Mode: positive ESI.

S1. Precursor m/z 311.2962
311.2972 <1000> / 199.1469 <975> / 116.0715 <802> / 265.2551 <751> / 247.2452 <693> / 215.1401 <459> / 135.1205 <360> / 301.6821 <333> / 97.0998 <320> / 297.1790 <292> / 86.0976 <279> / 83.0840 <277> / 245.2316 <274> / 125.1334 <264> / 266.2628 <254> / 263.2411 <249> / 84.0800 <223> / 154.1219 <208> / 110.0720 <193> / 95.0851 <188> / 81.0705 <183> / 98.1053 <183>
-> Mass differences fit C2H6O to 265.2551. Small ions: 125.1334 C9H17+, 86.0976 C5H12N+, 84.0800 C5H10N+. No formula scored well. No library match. Elutes at 2.1 min.

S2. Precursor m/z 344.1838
215.1404 <1000> "C10H19N2O3+" / 344.1812 <941> "C15H26N3O6+ (precursor)" / 227.1755 <903> "C12H23N2O2+" / 86.0970 <867> "C5H12N+" / 228.1365 <816> "C10H18N3O3+" / 116.0708 <510> "C5H10NO2+" / 342.2007 <508> / 200.1379 <498> / 326.1730 <498> "C15H24N3O5+" / 199.1824 <446> "C11H23N2O+" / 209.0911 <439> / 181.0975 <419> "C9H13N2O2+" / 201.1262 <389> "C9H17N2O3+" / 342.1773 <385> / 229.1561 <375> "C11H21N2O3+" / 203.0840 <325> / 325.1927 <306> / 155.0860 <292> "C12H11+" / 187.1121 <254> "C13H15O+" / 324.1903 <254> / 114.0571 <252> "C5H8NO2+" / 280.1667 <252> "C14H22N3O3+"
-> Best ion formula, uncertain: C15H26N3O6+. A better scan would help confirm this. Elutes at 2.1 min.

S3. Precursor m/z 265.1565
265.1550 <1000> "C14H21N2O3+ (precursor)" / 120.0816 <875> "C8H10N+" / 248.1315 <427> "C14H18NO3+" / 86.0984 <167> "C5H12N+" / 166.0895 <167> / 116.0702 <132> "C5H10NO2+" / 100.0764 <119> "C5H10NO+" / 234.1548 <91> / 202.1292 <90> / 204.1299 <90> / 175.1199 <81> / 130.0888 <76> "C6H12NO2+" / 232.1467 <75> / 217.1338 <68> "C13H17N2O+" / 118.0901 <65> / 169.1408 <63> / 167.0890 <62> / 247.2393 <58> / 242.1459 <56> / 129.1064 <53> / 75.0547 <52> "C2H7N2O+" / 143.1207 <52> "C7H15N2O+"
-> Likely formula C14H20N2O3 ([M+H]+, ion C14H21N2O3+). Class: Carboxylic acids and derivatives. Elutes at 2.1 min.
Candidates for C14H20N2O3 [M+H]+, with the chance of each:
- 2-(4-aminopentanoylamino)-3-phenylpropanoic acid, CC(N)CCC(=O)NC(Cc1ccccc1)C(=O)O, p=0.10
- 2-(5-aminopentanoylamino)-3-phenylpropanoic acid, NCCCCC(=O)NC(Cc1ccccc1)C(=O)O, p=0.09
- not listed, p=0.81

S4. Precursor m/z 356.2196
356.2189 <1000> "C17H30N3O5+ (precursor)" / 310.2143 <169> "C16H28N3O3+" / 116.0709 <126> "C5H10NO2+" / 86.0969 <111> "C5H12N+" / 227.1041 <73> "C10H15N2O4+" / 183.1149 <69> "C9H15N2O2+" / 156.0801 <68> / 129.1041 <64> "C6H13N2O+" / 110.0719 <64> "C5H8N3+" / 132.1032 <49> "C6H14NO2+" / 199.1136 <47> "C14H15O+" / 261.1447 <47> "C11H21N2O5+" / 229.1558 <42> "C11H21N2O3+" / 243.1291 <42> / 340.1852 <41> "C16H26N3O5+" / 312.2232 <40> / 182.1328 <38> / 244.1662 <38> "C11H22N3O3+" / 214.1554 <37> "C10H20N3O2+" / 197.1295 <37> "C10H17N2O2+" / 354.2047 <35> / 348.2021 <35>
-> Best ion formula, uncertain: C17H30N3O5+. A better scan would help confirm this. Elutes at 2.2 min.

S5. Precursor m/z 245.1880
245.1871 <1000> "C12H25N2O3+ (precursor)" / 86.0961 <478> "C5H12N+" / 132.1029 <51> "C6H14NO2+" / 87.0982 <41> / 114.0920 <40> "C6H12NO+" / 228.1667 <33> / 187.0944 <30> / 224.1460 <24> / 147.1133 <22> "C6H15N2O2+" / 120.0790 <21> / 132.0309 <17>
-> Likely formula C12H24N2O3 ([M+H]+, ion C12H25N2O3+). Class: Carboxylic acids and derivatives. A better scan would help confirm this. Elutes at 2.2 min.

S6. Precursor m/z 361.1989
361.1981 <1000> "C16H29N2O7+ (precursor)" / 116.0717 <506> "C5H10NO2+" / 359.2256 <411> / 246.1357 <400> "C11H20NO5+" / 132.1033 <342> "C6H14NO2+" / 341.2182 <320> / 245.1310 <313> "C14H17N2O2+" / 225.1637 <309> "C12H21N2O2+" / 86.0968 <296> "C5H12N+" / 183.1155 <277> "C9H15N2O2+" / 126.0924 <248> "C7H12NO+" / 342.2031 <247> / 219.0817 <232> / 117.0391 <225> / 228.1305 <211> / 200.1342 <201> / 186.1172 <198> / 271.1683 <181> "C13H23N2O4+" / 215.1391 <165> "C10H19N2O3+" / 120.0808 <153> "C8H10N+" / 118.0876 <149> "C5H12NO2+" / 232.1216 <147> "C10H18NO5+"
-> Best ion formula, uncertain: C16H29N2O7+. A better scan would help confirm this. Elutes at 2.2 min.

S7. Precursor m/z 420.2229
420.2273 <1000> "C20H30N5O5+ (precursor)" / 130.0515 <186> "C5H8NO3+" / 142.0991 <148> "C6H12N3O+" / 116.0722 <135> "C5H10NO2+" / 136.0775 <103> "C8H10NO+" / 418.2141 <103> / 218.1204 <85> "C13H16NO2+" / 217.1362 <61> "C13H17N2O+" / 260.1396 <61> / 86.0968 <50> "C5H12N+" / 213.1260 <48> "C10H17N2O3+" / 84.0424 <41> / 100.0762 <39> "C5H10NO+" / 219.1296 <37> / 104.0544 <37> / 186.0893 <36> "C7H12N3O3+" / 305.1606 <35> "C15H21N4O3+" / 159.0909 <35> / 306.1408 <31> "C17H16N5O+" / 126.0564 <30> "C6H8NO2+" / 201.0905 <30> / 275.1513 <30> "C14H19N4O2+"
-> Likely formula C20H29N5O5 ([M+H]+, ion C20H30N5O5+). A better scan would help confirm this. Elutes at 2.2 min.
Candidates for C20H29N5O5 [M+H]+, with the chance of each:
- NC(N)=NCCCCC(=O)NC(Cc1ccc(O)cc1)C(=O)N1CCCC1C(=O)O (in silico), p=0.19
- not listed, p=0.81

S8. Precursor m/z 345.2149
116.0713 <1000> "C5H10NO2+" / 345.2124 <897> "C15H29N4O5+ (precursor)" / 86.0967 <719> "C5H12N+" / 214.1244 <498> "C14H16NO+" / 201.1267 <415> / 199.1843 <393> "C11H23N2O+" / 228.1354 <377> "C10H18N3O3+" / 200.1358 <371> / 129.1037 <366> "C6H13N2O+" / 326.1725 <357> / 215.1419 <349> "C10H19N2O3+" / 127.0902 <340> / 136.0788 <340> / 186.1244 <327> "C8H16N3O2+" / 159.1122 <301> "C7H15N2O2+" / 229.1212 <285> "C10H17N2O4+" / 173.1294 <261> "C8H17N2O2+" / 227.1761 <261> "C12H23N2O2+" / 187.1092 <252> "C8H15N2O3+" / 183.1156 <243> "C9H15N2O2+" / 84.0809 <241> "C5H10N+" / 327.1963 <237>
-> Best ion formula, uncertain: C15H29N4O5+. A better scan would help confirm this. Elutes at 2.2 min.

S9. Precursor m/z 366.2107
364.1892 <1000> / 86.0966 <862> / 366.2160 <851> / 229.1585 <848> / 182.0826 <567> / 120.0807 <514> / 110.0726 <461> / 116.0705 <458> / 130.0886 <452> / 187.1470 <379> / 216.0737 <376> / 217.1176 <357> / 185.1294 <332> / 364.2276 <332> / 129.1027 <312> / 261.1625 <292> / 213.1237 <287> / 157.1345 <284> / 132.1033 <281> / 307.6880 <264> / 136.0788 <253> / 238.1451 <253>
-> Small ions: 116.0705 C5H10NO2+, 86.0966 C5H12N+. No formula scored well. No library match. Elutes at 2.2 min.

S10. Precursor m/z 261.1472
132.1030 <1000> "C6H14NO2+" / 157.0779 <776> "C10H9N2+" / 86.0975 <659> "C5H12N+" / 120.0817 <618> "C8H10N+" / 158.0613 <448> "C10H8NO+" / 130.0671 <426> "C9H8N+" / 221.0992 <400> / 184.1367 <307> "C10H18NO2+" / 116.0719 <295> "C5H10NO2+" / 203.0829 <271> / 175.0880 <267> "C10H11N2O+" / 132.0464 <249> "C8H6NO+" / 102.0552 <232> "C4H8NO2+" / 129.1051 <224> "C6H13N2O+" / 136.0871 <214> / 243.1592 <146> / 201.1406 <139> / 155.1242 <135> / 245.0921 <131> / 147.1152 <129> "C6H15N2O2+" / 123.0457 <127> "C7H7O2+" / 145.1035 <123>
-> Likely formula C11H20N2O5 ([M+H]+, ion C11H21N2O5+). A better scan would help confirm this. Elutes at 2.2 min.
Candidates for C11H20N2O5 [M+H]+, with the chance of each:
- gamma-Glutamylleucine, CC(C)CC(NC(=O)CCC(N)C(=O)O)C(=O)O, p=0.23
- gamma-Glu-Ile, CCC(C)C(NC(=O)CCC(N)C(=O)O)C(=O)O, p=0.12
- 2-[[(4S)-4-amino-4-carboxybutanoyl]amino]hexanoic acid, CCCCC(NC(=O)CCC(N)C(=O)O)C(=O)O, p=0.03
- not listed, p=0.62

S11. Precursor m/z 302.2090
171.1137 <1000> "C8H15N2O2+" / 143.1196 <771> "C7H15N2O+" / 185.1307 <464> "C9H17N2O2+" / 157.1346 <297> "C8H17N2O+" / 116.0721 <245> "C5H10NO2+" / 86.0963 <210> "C5H12N+" / 187.1457 <159> "C9H19N2O2+" / 87.1012 <147> / 300.1945 <144> / 120.0845 <131> / 235.1294 <129> / 84.0798 <125> "C5H10N+" / 181.0960 <125> / 171.0747 <123> / 147.1147 <115> "C6H15N2O2+" / 136.0770 <114> "C8H10NO+" / 186.0962 <98> / 243.1159 <98> / 189.1274 <96> / 257.0693 <95> / 300.1292 <91> / 130.0885 <90> "C6H12NO2+"
-> Likely formula C14H27N3O4 ([M+H]+, ion C14H28N3O4+). A better scan would help confirm this. Elutes at 2.2 min.
Candidates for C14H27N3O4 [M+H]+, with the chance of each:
- Ala-Leu-Val, CC(C)CC(NC(=O)C(C)N)C(=O)NC(C(=O)O)C(C)C, p=0.16
- Ala-Ile-Val, CCC(C)C(NC(=O)C(C)N)C(=O)NC(C(=O)O)C(C)C, p=0.08
- Ala-Val-Leu, CC(C)CC(NC(=O)C(NC(=O)C(C)N)C(C)C)C(=O)O, p=0.03
- not listed, p=0.73

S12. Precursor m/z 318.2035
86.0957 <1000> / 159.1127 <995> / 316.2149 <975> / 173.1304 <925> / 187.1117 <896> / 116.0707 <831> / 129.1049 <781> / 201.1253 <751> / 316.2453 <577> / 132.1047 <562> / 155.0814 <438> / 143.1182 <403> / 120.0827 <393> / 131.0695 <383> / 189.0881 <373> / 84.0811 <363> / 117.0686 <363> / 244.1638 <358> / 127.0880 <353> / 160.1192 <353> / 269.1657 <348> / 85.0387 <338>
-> Small ions: 132.1047 C6H14NO2+, 129.1049 C6H13N2O+, 116.0707 C5H10NO2+, 86.0957 C5H12N+, 85.0387 C3H5N2O+, 84.0811 C5H10N+. No formula scored well. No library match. Elutes at 2.3 min.

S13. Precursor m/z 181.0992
181.0992 <1000> "C9H13N2O2+ (precursor)" / 163.0881 <178> "C9H11N2O+" / 135.0922 <136> "C8H11N2+" / 136.1000 <72> / 164.0916 <45> / 101.0962 <25> / 139.0869 <25> "C7H11N2O+" / 173.1354 <20> / 155.1059 <20> / 94.0616 <18> / 114.1027 <17> / 137.0643 <17> / 165.0590 <17> / 147.1132 <16> / 177.9602 <16> / 134.0868 <14> / 161.9792 <14> / 159.9487 <13> / 155.0293 <11>
-> The ion is C9H13N2O2+. A better scan would help confirm this. Elutes at 2.3 min.

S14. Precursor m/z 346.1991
267.2096 <1000> / 215.1046 <604> "C9H15N2O4+" / 346.2005 <583> "C15H28N3O6+ (precursor)" / 187.1081 <405> "C8H15N2O3+" / 86.0957 <363> "C5H12N+" / 204.1759 <333> "C14H22N+" / 132.1037 <315> "C6H14NO2+" / 229.1216 <308> "C10H17N2O4+" / 247.1322 <266> "C10H19N2O5+" / 268.2107 <232> / 201.1244 <228> "C9H17N2O3+" / 205.1009 <223> / 344.1617 <202> / 141.1035 <194> "C7H13N2O+" / 116.0722 <184> "C5H10NO2+" / 214.1193 <171> "C9H16N3O3+" / 212.0949 <157> "C10H14NO4+" / 344.2255 <155> / 221.2040 <151> "C14H25N2+" / 246.1473 <150> "C10H20N3O4+" / 110.0707 <145> "C5H8N3+" / 130.0864 <143> "C6H12NO2+"
-> Best ion formula, uncertain: C15H28N3O6+. A better scan would help confirm this. Elutes at 2.3 min.
Candidates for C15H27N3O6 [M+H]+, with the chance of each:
- Leu-Asp-Val, CC(C)CC(N)C(=O)NC(CC(=O)O)C(=O)NC(C(=O)O)C(C)C, p=0.11
- Ile-Asp-Val, CCC(C)C(N)C(=O)NC(CC(=O)O)C(=O)NC(C(=O)O)C(C)C, p=0.06
- Asp-Ile-Val, CCC(C)C(NC(=O)C(N)CC(=O)O)C(=O)NC(C(=O)O)C(C)C, p=0.04
- Val-Asp-Ile, CCC(C)C(NC(=O)C(CC(=O)O)NC(=O)C(N)C(C)C)C(=O)O, p=0.04
- Asp-Leu-Val, CC(C)CC(NC(=O)C(N)CC(=O)O)C(=O)NC(C(=O)O)C(C)C, p=0.04
- not listed, p=0.71

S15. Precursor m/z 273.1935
273.1943 <1000> "C12H25N4O3+ (precursor)" / 160.1096 <414> "C6H14N3O2+" / 86.0960 <360> "C5H12N+" / 130.0899 <227> / 168.1404 <223> "C10H18NO+" / 129.1048 <157> "C6H13N2O+" / 147.1123 <152> "C6H15N2O2+" / 257.0815 <133> / 228.1664 <114> / 175.1250 <107> "C11H15N2+" / 210.1507 <103> / 143.1232 <99> / 214.1460 <99> "C11H20NO3+" / 247.1447 <92> / 140.1455 <90> "C9H18N+" / 166.0637 <90> / 84.0827 <81> "C5H10N+" / 156.1364 <79> / 136.0788 <77> / 213.1630 <77> "C11H21N2O2+" / 133.0618 <75> "C4H9N2O3+" / 98.0986 <69> "C6H12N+"
-> Likely formula C12H24N4O3 ([M+H]+, ion C12H25N4O3+). Class: Carboxylic acids and derivatives. A better scan would help confirm this. Elutes at 2.3 min.
Candidates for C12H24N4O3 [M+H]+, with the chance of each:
- CCC(C)C(NC(=O)CCCCNC(=N)N)C(=O)O (in silico), p=0.11
- CC(C)CC(NC(=O)CCCCNC(=N)N)C(=O)O (in silico), p=0.07
- not listed, p=0.82

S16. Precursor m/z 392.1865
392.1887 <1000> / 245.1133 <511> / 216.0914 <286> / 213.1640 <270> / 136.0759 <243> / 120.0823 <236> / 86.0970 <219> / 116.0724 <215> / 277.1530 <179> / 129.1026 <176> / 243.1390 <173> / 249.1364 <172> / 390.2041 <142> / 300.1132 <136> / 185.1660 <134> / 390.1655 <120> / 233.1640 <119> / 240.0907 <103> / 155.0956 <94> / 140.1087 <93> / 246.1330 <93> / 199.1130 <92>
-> Small ions: 116.0724 C5H10NO2+, 86.0970 C5H12N+. Candidate ion formulas, none certain: C19H26N3O6+ (score 0.11, explains 96%). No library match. Elutes at 2.3 min.

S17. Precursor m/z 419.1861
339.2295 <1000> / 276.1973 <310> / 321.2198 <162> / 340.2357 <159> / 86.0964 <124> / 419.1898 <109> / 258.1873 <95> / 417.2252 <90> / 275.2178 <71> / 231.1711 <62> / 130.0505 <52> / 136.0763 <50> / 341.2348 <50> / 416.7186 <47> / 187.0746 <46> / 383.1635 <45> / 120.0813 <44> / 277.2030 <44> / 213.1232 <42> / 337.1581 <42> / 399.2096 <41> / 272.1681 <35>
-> Mass differences fit SO3 to 339.2295. Small ions: 86.0964 C5H12N+. No formula scored well. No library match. Elutes at 2.3 min.

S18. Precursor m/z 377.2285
377.2285 <1000> "C17H33N2O7+ (precursor)" / 323.2007 <759> "C17H27N2O4+" / 86.0964 <604> "C5H12N+" / 341.2101 <538> "C17H29N2O5+" / 200.1292 <515> "C10H18NO3+" / 120.0812 <370> "C8H10N+" / 218.1388 <326> "C10H20NO4+" / 359.2163 <323> "C17H31N2O6+" / 259.1678 <319> "C12H23N2O4+" / 375.2015 <292> / 166.1232 <251> "C10H16NO+" / 261.1631 <244> "C15H21N2O2+" / 164.1123 <203> / 324.2035 <198> / 357.1995 <195> / 182.1214 <181> / 375.1490 <155> / 116.0730 <154> "C5H10NO2+" / 129.1054 <154> / 167.0866 <152> "C13H11+" / 245.1836 <145> / 263.1392 <143> "C14H19N2O3+"
-> Likely formula C17H32N2O7 ([M+H]+, ion C17H33N2O7+). A better scan would help confirm this. Elutes at 2.3 min.

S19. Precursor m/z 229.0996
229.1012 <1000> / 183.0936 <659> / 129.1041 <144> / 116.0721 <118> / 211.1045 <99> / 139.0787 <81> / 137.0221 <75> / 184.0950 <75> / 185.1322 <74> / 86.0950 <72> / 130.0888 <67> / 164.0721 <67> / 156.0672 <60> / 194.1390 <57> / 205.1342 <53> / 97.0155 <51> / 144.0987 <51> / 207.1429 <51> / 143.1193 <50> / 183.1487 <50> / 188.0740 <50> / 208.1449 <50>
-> The ion is C13H13N2O2+. A better scan would help confirm this. Elutes at 2.4 min.

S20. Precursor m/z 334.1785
201.1260 <1000> "C9H17N2O3+" / 120.0814 <714> "C8H10N+" / 175.0887 <587> "C10H11N2O+" / 129.1020 <554> "C6H13N2O+" / 233.1503 <521> / 332.2287 <521> / 86.0964 <515> "C5H12N+" / 116.0711 <515> "C5H10NO2+" / 219.1395 <512> "C14H19O2+" / 316.1727 <419> / 173.1306 <410> "C8H17N2O2+" / 117.0738 <367> / 84.0454 <343> "C4H6NO+" / 136.0744 <334> / 215.1400 <319> "C10H19N2O3+" / 332.1624 <319> / 237.1293 <307> / 183.1179 <298> "C14H15+" / 234.1652 <295> / 166.0862 <292> "C9H12NO2+" / 235.1317 <289> / 156.0779 <283> "C6H10N3O2+"
-> [M+H]+ of C17H23N3O4; a weak lead is Ala-Pro-Phe, CC(N)C(=O)N1CCCC1C(=O)NC(Cc1ccccc1)C(=O)O or something close to it. A better scan would help confirm this. Elutes at 2.4 min.
Candidates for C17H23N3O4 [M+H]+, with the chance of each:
- Ala-Pro-Phe, CC(N)C(=O)N1CCCC1C(=O)NC(Cc1ccccc1)C(=O)O, p=0.60
- not listed, p=0.40

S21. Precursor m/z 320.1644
320.1615 <1000> "C16H22N3O4+ (precursor)" / 86.0973 <731> "C5H12N+" / 129.1035 <705> "C6H13N2O+" / 116.0704 <634> "C5H10NO2+" / 205.1028 <453> / 120.0817 <433> "C8H10N+" / 318.1994 <416> / 187.1084 <373> "C8H15N2O3+" / 193.1103 <319> / 217.1378 <312> / 177.1053 <252> "C10H13N2O+" / 159.1127 <248> "C7H15N2O2+" / 187.1496 <248> "C14H19+" / 155.0827 <232> "C7H11N2O2+" / 147.1164 <225> "C11H15+" / 215.1300 <225> "C11H19O4+" / 226.1614 <225> / 171.1158 <221> "C8H15N2O2+" / 294.1847 <218> / 318.1248 <215> / 132.1038 <208> "C6H14NO2+" / 247.1047 <208>
-> Likely formula C16H21N3O4 ([M+H]+, ion C16H22N3O4+). A better scan would help confirm this. Elutes at 2.4 min.
Candidates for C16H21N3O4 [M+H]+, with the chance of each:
- Gly-Phe-Pro, NCC(=O)NC(Cc1ccccc1)C(=O)N1CCCC1C(=O)O, p=0.07
- Gly-Pro-Phe, NCC(=O)N1CCCC1C(=O)NC(Cc1ccccc1)C(=O)O, p=0.07
- not listed, p=0.86

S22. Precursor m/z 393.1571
393.1528 <1000> "C16H21N6O6+ (precursor)" / 216.0909 <799> / 300.1109 <522> "C14H14N5O3+" / 240.0908 <374> / 86.0977 <278> "C5H12N+" / 279.1441 <244> / 116.0724 <234> "C5H10NO2+" / 245.1162 <234> / 166.0630 <231> "C7H8N3O2+" / 120.0824 <203> "C8H10N+" / 261.1631 <129> / 391.2004 <125> / 301.1158 <124> / 251.1538 <119> "C12H19N4O2+" / 233.1626 <115> / 136.0782 <115> "C8H10NO+" / 246.0994 <115> / 261.0919 <96> / 230.1066 <95> / 138.0665 <92> "C6H8N3O+" / 129.1039 <85> "C6H13N2O+" / 140.1090 <83> "C8H14NO+"
-> Best ion formula, uncertain: C16H21N6O6+. A better scan would help confirm this. Elutes at 2.4 min.
Candidates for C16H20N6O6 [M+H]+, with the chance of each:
- COC(=O)NC(C(=O)OC)C(O)Cc1c(C)nc2n(C)c3nc[nH]c3c(=O)n12, p=0.26
- not listed, p=0.74

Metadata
Sample origin: Mus musculus
MS platform: maXis
Preparation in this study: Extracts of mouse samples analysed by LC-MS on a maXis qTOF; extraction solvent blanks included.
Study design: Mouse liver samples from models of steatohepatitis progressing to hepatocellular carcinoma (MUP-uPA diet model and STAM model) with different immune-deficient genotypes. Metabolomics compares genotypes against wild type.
Sample metadata: model: MUP-uPA; genotype: Cd8a knockout
Study: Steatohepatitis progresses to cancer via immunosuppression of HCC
